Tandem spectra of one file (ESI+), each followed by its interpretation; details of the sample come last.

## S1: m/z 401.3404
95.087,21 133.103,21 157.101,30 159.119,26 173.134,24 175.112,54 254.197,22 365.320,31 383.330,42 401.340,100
Ion formula C27H45O2+; adduct and structure open. Observed at 484 s.

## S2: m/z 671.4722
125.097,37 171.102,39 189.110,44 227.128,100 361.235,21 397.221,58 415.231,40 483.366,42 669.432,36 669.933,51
Best ion formula, uncertain: C37H67O10+. Observed at 491 s.
Annotated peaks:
  483.366 C28H51O6+
  415.231 C21H35O8+
  397.221 C21H33O7+
  361.235 C22H33O4+
  227.128 C12H19O4+
  171.102 C9H15O3+
  125.097 C8H13O+

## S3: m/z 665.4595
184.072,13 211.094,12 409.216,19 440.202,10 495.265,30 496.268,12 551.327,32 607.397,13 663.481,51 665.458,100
Ion formula C42H64O4P+; adduct and structure open. The selected precursor is its M+2 isotope peak. Observed at 492 s.

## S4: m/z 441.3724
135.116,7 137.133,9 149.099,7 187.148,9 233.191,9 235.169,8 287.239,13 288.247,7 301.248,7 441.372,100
Ion formula C30H49O2+; adduct and structure open. Observed at 481 s.

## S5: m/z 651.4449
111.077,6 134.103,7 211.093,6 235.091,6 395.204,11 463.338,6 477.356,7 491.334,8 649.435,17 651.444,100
Best ion formula, uncertain: C35H64NaO9+. Observed at 484 s.
Annotated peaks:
  651.444 C35H64NaO9+ (precursor)
  491.334 C27H48NaO6+
  463.338 C26H48NaO5+
  395.204 C19H32NaO7+
  211.093 C9H16NaO4+
  111.077 C5H12NaO+
Ranked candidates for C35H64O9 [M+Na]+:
  CCCCCCCCCCCCC(O)C(O)CCC(O)C1CCC(CCCC(O)C(O)CCC(O)CC2=CC(C)OC2=O)O1 (0.14)
  CCCCCCCCCCCCC(O)C1CCC(C(O)CCC(O)CC(O)CC(O)CCCC(O)CC2=CC(C)OC2=O)O1 (0.05)
  CCCCCCCCCCCCC(O)C(O)CCC(O)C1CCC(CC(O)CC(O)CCCC(O)CC2=CC(C)OC2=O)O1 (0.03)
  none of these (0.78)

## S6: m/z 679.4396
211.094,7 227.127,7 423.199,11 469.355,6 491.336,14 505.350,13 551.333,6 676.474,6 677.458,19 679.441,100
Ion formula C36H64NaO10+; adduct and structure open. Another ion of the same compound would help confirm this. Observed at 481 s.

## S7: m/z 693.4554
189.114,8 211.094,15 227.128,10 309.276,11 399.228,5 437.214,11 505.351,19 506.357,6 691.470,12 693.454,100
Best ion formula, uncertain: C37H66NaO10+. Observed at 489 s.
Annotated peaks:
  693.454 C37H66NaO10+ (precursor)
  437.214 C21H34NaO8+
  309.276 C18H38NaO2+
  227.128 C12H19O4+
  211.094 C9H16NaO4+

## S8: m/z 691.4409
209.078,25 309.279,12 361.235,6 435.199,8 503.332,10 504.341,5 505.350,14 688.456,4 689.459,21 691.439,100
Best ion formula, uncertain: C37H64NaO10+. Observed at 484 s.
Annotated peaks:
  691.439 C37H64NaO10+ (precursor)
  504.341 C28H49NaO6+•
  503.332 C28H48NaO6+
  435.199 C21H32NaO8+
  309.279 C20H37O2+
  209.078 C9H14NaO4+

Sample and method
Organism: Homo sapiens
Mass spectrometer: maXis
This injection: clinical group: transplant recipients, chronic illness; time: lab visit; treatment: immunosuppressant therapy after organ transplant; side: Left; extract: methanol 100%; method: reverse phase C18, ESI positive, maXis Impact HD; material: face skin swab
Study: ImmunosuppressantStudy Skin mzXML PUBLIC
